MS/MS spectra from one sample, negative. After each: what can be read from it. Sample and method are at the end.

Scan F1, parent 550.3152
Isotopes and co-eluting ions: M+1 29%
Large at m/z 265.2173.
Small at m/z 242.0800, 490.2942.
A weak lead: LPC 17:2, C25H48NO7P, [M+HCOO]-. Eluted at 1.8 min. Collision energy 30.
Peak assignments: 490.2942: C24H45NO7P- loss of C2H4O2; 265.2173: C17H29O2-

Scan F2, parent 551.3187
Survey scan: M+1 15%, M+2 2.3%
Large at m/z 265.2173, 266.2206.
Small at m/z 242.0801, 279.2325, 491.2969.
Ion formula C26H49NO9P-; adduct and structure open. What was isolated is the M+1 isotope of that ion. Eluted at 1.8 min. Collision energy 30.

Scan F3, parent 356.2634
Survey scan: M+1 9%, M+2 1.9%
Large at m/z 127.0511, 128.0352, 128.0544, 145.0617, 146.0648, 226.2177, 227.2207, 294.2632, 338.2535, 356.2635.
Ion formula C19H35N2O4-; adduct and structure open. What was isolated is the M+1 isotope of that ion. Eluted at 1.8 min. Collision energy 30.

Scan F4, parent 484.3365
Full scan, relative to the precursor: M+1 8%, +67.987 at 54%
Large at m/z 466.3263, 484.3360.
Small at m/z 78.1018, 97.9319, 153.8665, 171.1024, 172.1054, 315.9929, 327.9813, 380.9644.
Ion formula C27H47O7-; adduct and structure open. What was isolated is the M+1 isotope of that ion. Eluted at 1.9 min. Collision energy 30.

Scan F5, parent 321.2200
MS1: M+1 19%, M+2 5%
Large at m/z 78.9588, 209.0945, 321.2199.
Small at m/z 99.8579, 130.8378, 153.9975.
[M-H]- of C16H35O4P; a weak lead is Bis(2-ethylhexyl) phosphate, CCCCC(CC)COP(=O)(O)OCC(CC)CCCC or something close to it. Likely class: Organic phosphoric acids and derivatives. Eluted at 2.0 min. Collision energy 30.
Peak assignments: 321.2199: precursor; 209.0945: C8H18O4P-; 78.9588: O3P-
Possible structures for C16H35O4P [M-H]- (probability): Bis(2-ethylhexyl) phosphate, CCCCC(CC)COP(=O)(O)OCC(CC)CCCC (41%); dioctyl hydrogen phosphate, CCCCCCCCOP(=O)(O)OCCCCCCCC (11%); hexadecyl dihydrogen phosphate, CCCCCCCCCCCCCCCCOP(=O)(O)O (10%); something else (38%)

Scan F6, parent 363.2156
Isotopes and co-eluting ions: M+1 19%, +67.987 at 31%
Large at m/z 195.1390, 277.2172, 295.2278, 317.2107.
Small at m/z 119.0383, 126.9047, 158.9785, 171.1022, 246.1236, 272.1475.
Tentative composition C19H32NaO5-. Likely class: Fatty Acyls. Another ion of the same compound would help confirm this. Eluted at 2.0 min. Collision energy 30.
Peak assignments: 317.2107: C18H30NaO3- loss of CH2O2; 295.2278: C18H31O3- loss of CHNaO2; 277.2172: C18H29O2- loss of CH3NaO3; 195.1390: C12H19O2-; 171.1022: C9H15O3-

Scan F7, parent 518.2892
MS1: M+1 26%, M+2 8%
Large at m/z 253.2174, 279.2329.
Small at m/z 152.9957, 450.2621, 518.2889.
Likely the lipid PE 20:2 (C25H46NO8P, [M-H]-). Eluted at 2.0 min. Collision energy 30.
Peak assignments: 518.2889: precursor; 279.2329: C18H31O2-; 253.2174: C16H29O2-; 152.9957: C3H6O5P-

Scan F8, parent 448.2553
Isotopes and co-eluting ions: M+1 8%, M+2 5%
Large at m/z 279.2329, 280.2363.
Tentative composition C22H40O7P-. What was isolated is the M+1 isotope of that ion. Eluted at 2.2 min. Collision energy 30.

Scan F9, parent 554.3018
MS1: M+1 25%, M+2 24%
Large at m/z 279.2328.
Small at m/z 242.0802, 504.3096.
A weak lead: LPC 18:2, C26H50NO7P, [M+Cl]-. Eluted at 2.3 min. Collision energy 30.
Peak assignments: 279.2328: C18H31O2-

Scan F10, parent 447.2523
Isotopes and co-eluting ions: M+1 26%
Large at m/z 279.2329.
[M-H]- of C22H41O7P; a weak lead is CCCCCC=CCC=CCCCCCCCC(=O)OCC(O)COP(=O)(O)OC or something close to it. Likely class: Glycerophospholipids. Eluted at 2.3 min. Collision energy 30.
Peak assignments: 279.2329: C18H31O2-
Possible structures for C22H41O7P [M-H]- (probability): CCCCCC=CCC=CCCCCCCCC(=O)OCC(O)COP(=O)(O)OC (56%); CCCCCC=CCC=CCCCCCCCC(=O)OC(CO)COP(=O)(O)OC (in silico) (6%); something else (38%)

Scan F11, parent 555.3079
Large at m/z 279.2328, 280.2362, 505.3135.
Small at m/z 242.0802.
Tentative composition C26H50ClNO7P-. What was isolated is the M+1 isotope of that ion. Eluted at 2.3 min. Collision energy 30.

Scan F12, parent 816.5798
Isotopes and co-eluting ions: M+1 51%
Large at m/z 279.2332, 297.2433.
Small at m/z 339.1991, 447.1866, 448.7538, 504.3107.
Tentative composition C44H83NO10P-. Eluted at 2.4 min. Collision energy 30.
Peak assignments: 504.3107: C25H47NO7P-; 297.2433: C18H33O3-; 279.2332: C18H31O2-

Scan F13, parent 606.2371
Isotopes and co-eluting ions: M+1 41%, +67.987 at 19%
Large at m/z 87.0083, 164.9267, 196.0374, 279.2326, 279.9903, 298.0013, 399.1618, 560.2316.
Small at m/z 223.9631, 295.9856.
Losses from the precursor: CH2O2 to 560.2316. Formula: undetermined. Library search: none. Eluted at 2.4 min. Collision energy 30.

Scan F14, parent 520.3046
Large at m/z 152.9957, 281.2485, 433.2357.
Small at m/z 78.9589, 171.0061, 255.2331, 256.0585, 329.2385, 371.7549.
C25H47NO8P-; most likely C25H48NO8P as [M-H]-. No structure assigned. Likely class: Glycerophospholipids. The spectrum may be mixed. Eluted at 2.8 min. Collision energy 30.
Peak assignments: 433.2357: C21H38O7P- loss of C4H9NO; 281.2485: C18H33O2-; 171.0061: C3H8O6P-; 152.9957: C3H6O5P-
Possible structures for C25H48NO8P [M-H]- (probability): CCCCCCCCC=CCCCCCCCC(=O)OCC(O)COP(=O)(O)OCCNC(C)=O (30%); CCCCCCCCC=CCCCCCCCC(=O)NCCOP(=O)(O)OCC(O)COC(C)=O (15%); something else (55%)

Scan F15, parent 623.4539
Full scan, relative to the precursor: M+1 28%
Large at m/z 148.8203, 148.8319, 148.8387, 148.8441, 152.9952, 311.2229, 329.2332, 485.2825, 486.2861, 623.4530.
Tentative composition C36H63O8-. Another ion of the same compound would help confirm this. Some main peaks are unassigned, so the spectrum may be mixed. Eluted at 2.9 min. Collision energy 30.

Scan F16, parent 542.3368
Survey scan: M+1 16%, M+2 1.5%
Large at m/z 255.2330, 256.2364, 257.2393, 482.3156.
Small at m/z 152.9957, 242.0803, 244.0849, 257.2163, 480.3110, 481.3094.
Likely the lipid LPC 16:0 (C24H50NO7P, [M+HCOO]-). What was isolated is the M+2 isotope of that ion. Eluted at 2.9 min. Collision energy 30.

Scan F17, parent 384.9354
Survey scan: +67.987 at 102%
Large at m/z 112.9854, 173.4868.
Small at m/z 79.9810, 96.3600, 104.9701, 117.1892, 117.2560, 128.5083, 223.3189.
Likely inorganic or metal-containing ion. This scan alone may not settle the call. Eluted at 3.0 min. Collision energy 30.

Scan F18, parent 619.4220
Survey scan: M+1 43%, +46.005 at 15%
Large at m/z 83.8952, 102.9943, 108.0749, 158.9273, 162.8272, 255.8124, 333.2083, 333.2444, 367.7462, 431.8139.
Ion formula C36H59O8-; adduct and structure open. Some main peaks are unassigned, so the spectrum may be mixed. Eluted at 3.0 min. Collision energy 30.

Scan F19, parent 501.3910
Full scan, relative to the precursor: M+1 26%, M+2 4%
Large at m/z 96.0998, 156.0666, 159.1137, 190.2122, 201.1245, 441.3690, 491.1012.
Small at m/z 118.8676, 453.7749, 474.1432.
Losses from the precursor: C2H4O2 to 441.3690. Tentative formulas, best first: C27H53N2O6- (score 0.45, explains 57%). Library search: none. Eluted at 3.1 min. Collision energy 30.

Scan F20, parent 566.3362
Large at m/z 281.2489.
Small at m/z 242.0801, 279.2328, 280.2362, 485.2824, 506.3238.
Formula: undetermined. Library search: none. The spectrum may be mixed. Eluted at 3.1 min. Collision energy 30.

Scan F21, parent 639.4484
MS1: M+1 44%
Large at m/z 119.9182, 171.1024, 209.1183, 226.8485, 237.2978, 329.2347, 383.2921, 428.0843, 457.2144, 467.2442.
Tentative composition C36H63O9-. Another ion of the same compound would help confirm this. Some main peaks are unassigned, so the spectrum may be mixed. Eluted at 3.1 min. Collision energy 30.

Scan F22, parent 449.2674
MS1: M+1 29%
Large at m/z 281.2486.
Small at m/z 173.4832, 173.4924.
C22H42O7P-; most likely C22H43O7P as [M-H]-. No structure assigned. Likely class: Glycerophospholipids. Eluted at 3.2 min. Collision energy 30.
Peak assignments: 281.2486: C18H33O2-
Possible structures for C22H43O7P [M-H]- (probability): CCCCCCCCC=CCCCCCCCC(=O)OCC(O)COP(=O)(O)OC (47%); CCCCCCCCC=CCCCCCCCC(=O)OC(CO)COP(=O)(O)OC (17%); (2-methoxy-3-phosphonooxypropyl) (Z)-octadec-9-enoate, CCCCCCCCC=CCCCCCCCC(=O)OCC(COP(=O)(O)O)OC (4%); something else (32%)

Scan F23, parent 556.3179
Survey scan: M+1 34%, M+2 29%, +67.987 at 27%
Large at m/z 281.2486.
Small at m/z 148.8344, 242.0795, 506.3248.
A weak lead: LPC 18:1, C26H52NO7P, [M+Cl]-. Eluted at 3.2 min. Collision energy 30.
Peak assignments: 281.2486: C18H33O2-

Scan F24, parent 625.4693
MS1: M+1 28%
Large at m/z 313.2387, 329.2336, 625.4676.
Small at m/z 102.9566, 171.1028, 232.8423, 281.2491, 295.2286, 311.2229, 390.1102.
Tentative composition C36H65O8-. Eluted at 3.3 min. Collision energy 30.
Peak assignments: 625.4676: precursor; 329.2336: C18H33O5-; 313.2387: C18H33O4-; 311.2229: C18H31O4-; 295.2286: C18H31O3-; 281.2491: C18H33O2-; 171.1028: C9H15O3-

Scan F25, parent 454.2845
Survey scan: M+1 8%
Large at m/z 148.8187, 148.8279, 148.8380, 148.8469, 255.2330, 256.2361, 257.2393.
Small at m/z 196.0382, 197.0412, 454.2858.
A weak lead: LPE 16:0, C21H44NO7P, [M-H]-. What was isolated is the M+2 isotope of that ion. Eluted at 3.3 min. Collision energy 30.

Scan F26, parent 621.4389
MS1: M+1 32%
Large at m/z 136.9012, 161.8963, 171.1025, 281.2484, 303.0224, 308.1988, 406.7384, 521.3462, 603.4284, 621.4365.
Tentative composition C36H61O8-. Eluted at 3.3 min. Collision energy 30.
Peak assignments: 621.4365: precursor; 603.4284: C36H59O7- loss of H2O; 521.3462: C30H49O7-; 308.1988: C18H28O4-•; 281.2484: C18H33O2-; 171.1025: C9H15O3-

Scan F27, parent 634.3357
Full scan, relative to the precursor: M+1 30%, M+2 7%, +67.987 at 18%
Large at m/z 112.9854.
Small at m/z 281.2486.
Tentative composition C28H54NNaO11P-. Another ion of the same compound would help confirm this. Eluted at 3.4 min. Collision energy 30.
Peak assignments: 281.2486: C18H33O2-; 112.9854: C2H2NaO4-

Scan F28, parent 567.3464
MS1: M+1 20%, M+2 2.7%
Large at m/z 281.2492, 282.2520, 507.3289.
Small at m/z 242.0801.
Tentative composition C27H53NO9P-. What was isolated is the M+1 isotope of that ion. Eluted at 3.5 min. Collision energy 30.

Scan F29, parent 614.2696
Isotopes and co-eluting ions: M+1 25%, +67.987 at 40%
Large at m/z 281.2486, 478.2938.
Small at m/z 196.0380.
Tentative formulas, best first: C33H39F3N3O3S- (score 0.35, explains 83%). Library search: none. Eluted at 3.7 min. Collision energy 30.

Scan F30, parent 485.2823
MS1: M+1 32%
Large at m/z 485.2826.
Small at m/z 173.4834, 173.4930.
Tentative composition C36H37O-. May be an in-source fragment. Eluted at 3.7 min. Collision energy 30.

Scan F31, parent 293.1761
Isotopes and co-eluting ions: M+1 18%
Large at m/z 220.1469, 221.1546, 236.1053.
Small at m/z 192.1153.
Tentative formulas, best first: C17H25O4- (score 0.86, explains 89%). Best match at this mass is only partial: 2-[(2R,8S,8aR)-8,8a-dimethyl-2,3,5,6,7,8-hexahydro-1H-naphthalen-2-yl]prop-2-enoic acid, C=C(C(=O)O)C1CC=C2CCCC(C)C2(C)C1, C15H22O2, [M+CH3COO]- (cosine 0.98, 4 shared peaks). Eluted at 3.8 min. Collision energy 30.

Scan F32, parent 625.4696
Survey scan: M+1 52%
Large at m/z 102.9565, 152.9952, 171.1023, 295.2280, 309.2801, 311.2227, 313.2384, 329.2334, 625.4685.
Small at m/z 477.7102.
Tentative composition C36H65O8-. Eluted at 3.8 min. Collision energy 30.
Peak assignments: 625.4685: precursor; 329.2334: C18H33O5-; 313.2384: C18H33O4-; 311.2227: C18H31O4-; 309.2801: C20H37O2-; 295.2280: C18H31O3-; 171.1023: C9H15O3-

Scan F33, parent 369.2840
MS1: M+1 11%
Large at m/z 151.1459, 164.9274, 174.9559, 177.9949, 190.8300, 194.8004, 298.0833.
Tentative composition C21H38NO4-. What was isolated is the M+1 isotope of that ion. Eluted at 3.9 min. Collision energy 30.

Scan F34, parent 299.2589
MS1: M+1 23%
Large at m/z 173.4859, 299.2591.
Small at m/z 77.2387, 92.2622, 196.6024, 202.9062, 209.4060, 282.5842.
Tentative composition C18H35O3-. This scan alone may not settle the call. Eluted at 4.1 min. Collision energy 30.

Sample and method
Sample origin: Helicoverpa armigera
Mass spectrometer: Thermo Fusion Tribrid Orbitrap
Run details: time: late response (48 h); method: negative mode; medium: artificial diet; treatment: artificial diet (control); material: whole larvae; sample source: Late
Dataset: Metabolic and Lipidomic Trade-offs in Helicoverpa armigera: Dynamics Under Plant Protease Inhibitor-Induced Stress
